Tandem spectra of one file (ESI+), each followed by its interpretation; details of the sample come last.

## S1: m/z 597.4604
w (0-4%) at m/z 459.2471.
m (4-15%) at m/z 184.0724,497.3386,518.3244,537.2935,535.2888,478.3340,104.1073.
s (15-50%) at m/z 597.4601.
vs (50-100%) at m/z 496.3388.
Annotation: Candidate ion formulas, none certain: C30H66N2O7P+ (34% of fragment height). It comes off at 1.7 min.

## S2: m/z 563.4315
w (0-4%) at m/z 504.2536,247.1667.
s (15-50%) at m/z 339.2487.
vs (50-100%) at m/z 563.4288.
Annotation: Fragment formulas: 339.2487 C18H36NaO4+, 247.1667 C14H24NaO2+. Ion formula probably C32H60NaO6+. It comes off at 1.8 min.

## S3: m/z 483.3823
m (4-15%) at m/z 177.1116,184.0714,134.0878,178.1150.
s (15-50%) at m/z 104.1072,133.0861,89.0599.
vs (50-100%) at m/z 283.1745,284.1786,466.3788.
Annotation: Small ions: 133.0861 C6H13O3+, 104.1072 C5H14NO+, 89.0599 C4H9O2+. Often a marker: 133.0861 (polyethylene glycol unit), 104.1072 (choline), 89.0599 (polyethylene glycol unit); isomers are possible. It comes off at 2.0 min.

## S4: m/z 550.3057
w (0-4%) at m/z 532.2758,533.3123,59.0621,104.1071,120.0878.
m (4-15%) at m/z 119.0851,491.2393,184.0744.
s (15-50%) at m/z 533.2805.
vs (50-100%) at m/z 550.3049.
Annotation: Small ions: 119.0851 C9H11+, 104.1071 C5H14NO+. It comes off at 2.0 min.

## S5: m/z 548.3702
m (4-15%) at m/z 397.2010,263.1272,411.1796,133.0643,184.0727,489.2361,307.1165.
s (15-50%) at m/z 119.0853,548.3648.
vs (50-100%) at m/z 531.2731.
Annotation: The ion is C28H55NO7P+. It comes off at 2.1 min.

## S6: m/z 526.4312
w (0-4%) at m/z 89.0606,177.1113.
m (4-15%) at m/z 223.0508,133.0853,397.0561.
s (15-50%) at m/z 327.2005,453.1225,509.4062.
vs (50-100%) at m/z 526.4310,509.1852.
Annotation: Main product ions: 509.4062 C27H57O8+, 327.2005 C14H31O8+. Ion C27H60NO8+, likely [M+NH4]+ of C27H56O8; structure open. It comes off at 2.1 min.

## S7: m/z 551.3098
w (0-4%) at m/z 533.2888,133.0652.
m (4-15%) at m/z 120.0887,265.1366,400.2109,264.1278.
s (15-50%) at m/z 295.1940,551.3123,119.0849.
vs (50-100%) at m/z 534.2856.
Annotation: Small ions: 119.0849 C9H11+. It comes off at 2.2 min.

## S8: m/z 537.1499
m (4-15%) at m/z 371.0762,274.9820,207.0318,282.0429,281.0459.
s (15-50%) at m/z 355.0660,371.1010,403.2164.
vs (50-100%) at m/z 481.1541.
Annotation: Reads as siloxane background ion. This scan alone may not settle the call. It comes off at 3.0 min.

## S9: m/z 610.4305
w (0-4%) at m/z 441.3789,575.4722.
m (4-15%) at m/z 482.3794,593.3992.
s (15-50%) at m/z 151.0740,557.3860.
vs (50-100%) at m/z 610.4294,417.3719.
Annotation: Ion C34H60NO8+, likely [M+NH4]+ of C34H56O8; structure open. Class: Prenol lipids. This scan alone may not settle the call. It comes off at 3.0 min.

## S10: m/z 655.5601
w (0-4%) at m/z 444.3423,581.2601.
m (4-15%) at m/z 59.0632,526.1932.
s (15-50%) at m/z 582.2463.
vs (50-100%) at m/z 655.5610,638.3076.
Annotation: Ion formula probably C38H75N2O6+. Another ion of the same compound would help confirm this. It comes off at 3.0 min.

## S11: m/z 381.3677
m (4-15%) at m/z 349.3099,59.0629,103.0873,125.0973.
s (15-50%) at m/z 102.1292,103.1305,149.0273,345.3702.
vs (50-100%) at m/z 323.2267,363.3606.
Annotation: No confident match or formula. It comes off at 3.3 min.

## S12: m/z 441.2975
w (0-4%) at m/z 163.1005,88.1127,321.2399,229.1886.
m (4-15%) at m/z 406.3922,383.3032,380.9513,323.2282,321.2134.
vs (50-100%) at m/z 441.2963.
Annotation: The ion is C26H42NaO4+. Another ion of the same compound would help confirm this. It comes off at 3.5 min.

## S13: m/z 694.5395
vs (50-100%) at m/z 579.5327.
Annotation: Ion formula probably C37H77NO8P+. This scan alone may not settle the call. It comes off at 3.5 min.

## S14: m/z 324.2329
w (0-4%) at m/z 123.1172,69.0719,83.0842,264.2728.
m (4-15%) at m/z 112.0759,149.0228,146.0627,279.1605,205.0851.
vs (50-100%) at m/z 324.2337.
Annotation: Small ions: 123.1172 C9H15+, 112.0759 C6H10NO+. It comes off at 3.6 min.

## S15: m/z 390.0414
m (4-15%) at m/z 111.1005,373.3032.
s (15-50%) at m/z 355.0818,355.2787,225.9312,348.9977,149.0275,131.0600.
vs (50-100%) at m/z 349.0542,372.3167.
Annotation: Small ions: 131.0600 C8H7N2+. It comes off at 3.6 min.

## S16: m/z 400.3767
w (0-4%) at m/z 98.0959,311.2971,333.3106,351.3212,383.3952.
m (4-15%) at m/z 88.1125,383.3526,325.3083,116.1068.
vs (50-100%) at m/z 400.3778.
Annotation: Ion formula probably C24H50NO3+. This scan alone may not settle the call. It comes off at 4.4 min.

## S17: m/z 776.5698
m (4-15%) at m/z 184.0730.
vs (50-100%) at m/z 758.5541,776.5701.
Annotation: Ion formula probably C42H81NO9P+. What was isolated is the M+2 isotope of that ion. It comes off at 4.5 min.

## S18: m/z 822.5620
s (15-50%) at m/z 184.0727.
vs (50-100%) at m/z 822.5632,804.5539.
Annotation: Fragment formulas: 804.5539 C46H79NO8P+, 184.0727 C5H15NO4P+. Probably PC 38:6;O, C46H80NO9P, as [M+H]+. It comes off at 4.5 min.

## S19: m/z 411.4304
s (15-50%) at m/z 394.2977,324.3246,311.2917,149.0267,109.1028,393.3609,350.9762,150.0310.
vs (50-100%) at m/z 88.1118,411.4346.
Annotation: Ion formula probably C26H55N2O+. It comes off at 4.5 min.

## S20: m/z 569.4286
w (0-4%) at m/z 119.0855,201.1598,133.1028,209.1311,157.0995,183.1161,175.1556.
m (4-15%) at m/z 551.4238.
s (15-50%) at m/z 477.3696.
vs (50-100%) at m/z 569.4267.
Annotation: Small ions: 119.0855 C9H11+. It comes off at 4.6 min.

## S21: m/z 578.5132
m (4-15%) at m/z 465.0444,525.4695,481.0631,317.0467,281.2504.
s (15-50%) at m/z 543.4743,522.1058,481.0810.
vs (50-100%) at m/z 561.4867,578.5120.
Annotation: Candidate ion formulas, none certain: C36H68NO4+ (38% of fragment height). Top candidate: [M+NH4]+ of C36H64O4. Losses from the precursor: NH3 to 561.4867, H2O + NH3 to 543.4743. It comes off at 4.6 min.

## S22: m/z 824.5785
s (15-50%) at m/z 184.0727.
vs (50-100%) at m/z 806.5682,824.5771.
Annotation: Assigned ions: 806.5682 C46H81NO8P+, 184.0727 C5H15NO4P+. Ion formula probably C46H83NO9P+. It comes off at 4.8 min.

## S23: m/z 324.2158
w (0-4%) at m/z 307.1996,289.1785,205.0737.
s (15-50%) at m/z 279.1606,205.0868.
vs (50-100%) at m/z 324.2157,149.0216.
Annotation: Ion formula probably C18H30NO4+. This scan alone may not settle the call. It comes off at 5.0 min.

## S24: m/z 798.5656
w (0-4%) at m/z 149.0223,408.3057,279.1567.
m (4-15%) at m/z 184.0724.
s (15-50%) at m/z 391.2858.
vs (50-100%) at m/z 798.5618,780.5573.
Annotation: Fragments: 184.0724 C5H15NO4P+, 149.0223 C8H5O3+. The ion is C44H81NO9P+. It comes off at 5.1 min.

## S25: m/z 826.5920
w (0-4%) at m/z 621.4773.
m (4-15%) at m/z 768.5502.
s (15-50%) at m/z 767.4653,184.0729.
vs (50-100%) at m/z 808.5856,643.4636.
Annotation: Tentatively the lipid PC 38:4;O (C46H84NO9P, [M+H]+). This scan alone may not settle the call. It comes off at 5.6 min.

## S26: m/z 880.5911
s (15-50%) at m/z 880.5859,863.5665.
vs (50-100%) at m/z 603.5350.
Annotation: Ion C45H87NO13P+, likely [M+NH4]+ of C45H83O13P; structure open. Class: Glycerophospholipids. It comes off at 5.9 min.

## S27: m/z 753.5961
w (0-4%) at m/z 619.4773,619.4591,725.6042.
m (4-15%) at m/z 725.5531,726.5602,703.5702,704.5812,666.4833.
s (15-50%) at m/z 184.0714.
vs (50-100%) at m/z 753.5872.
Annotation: Ion formula probably C43H82N2O6P+. It comes off at 5.9 min.

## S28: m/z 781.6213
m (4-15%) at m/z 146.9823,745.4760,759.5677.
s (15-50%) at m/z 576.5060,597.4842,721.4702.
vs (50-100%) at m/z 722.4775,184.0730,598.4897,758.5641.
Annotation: The ion is C45H86N2O6P+. It comes off at 6.3 min.

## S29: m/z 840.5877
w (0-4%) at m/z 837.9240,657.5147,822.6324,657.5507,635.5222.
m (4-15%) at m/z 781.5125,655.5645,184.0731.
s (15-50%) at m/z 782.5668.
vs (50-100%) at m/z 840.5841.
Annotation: Ion formula probably C48H84NNaO7P+. Class: Glycerophospholipids. It comes off at 6.7 min.

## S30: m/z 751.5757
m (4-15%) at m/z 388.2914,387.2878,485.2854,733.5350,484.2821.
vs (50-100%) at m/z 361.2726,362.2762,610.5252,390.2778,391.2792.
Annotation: Candidate ion formulas, none certain: C43H80N2O6P+ (89% of fragment height). It comes off at 6.9 min.

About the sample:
Method: positive mode QTOF
Run type: pooled QC
Title: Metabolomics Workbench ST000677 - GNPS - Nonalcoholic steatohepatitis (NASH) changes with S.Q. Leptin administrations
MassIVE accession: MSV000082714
